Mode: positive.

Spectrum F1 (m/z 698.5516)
{206.1895, 356} C14H24N+
{500.4810, 469} C34H62NO+ (loss of C6H14O7)
{518.4935, 95} C34H64NO2+ (loss of C6H12O6)
{680.5449, 999} C40H74NO7+ (loss of H2O)
{681.4686, 41}
{698.5519, 185} C40H76NO8+ precursor
-> Tentatively the lipid HexCer 34:2;O2 (C40H75NO8, [M+H]+). RT = 6.0 min

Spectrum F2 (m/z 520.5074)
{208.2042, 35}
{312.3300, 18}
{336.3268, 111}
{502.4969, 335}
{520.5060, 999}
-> Precursor loses H2O to 502.4969. Formula candidates: C34H66NO2+, score 0.96. Under C34H66NO2+: main product ions: 502.4969 C34H64NO+, 336.3268 C22H42NO+. RT = 6.2 min

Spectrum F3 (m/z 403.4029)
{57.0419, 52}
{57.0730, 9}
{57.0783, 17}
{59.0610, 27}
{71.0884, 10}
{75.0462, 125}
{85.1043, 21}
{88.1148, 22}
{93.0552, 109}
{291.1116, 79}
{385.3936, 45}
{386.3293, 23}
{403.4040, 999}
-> Precursor loses H2O to 385.3936. Low-mass fragments fit 93.0552 C3H9O3+, 59.0610 C2H7N2+. RT = 6.2 min

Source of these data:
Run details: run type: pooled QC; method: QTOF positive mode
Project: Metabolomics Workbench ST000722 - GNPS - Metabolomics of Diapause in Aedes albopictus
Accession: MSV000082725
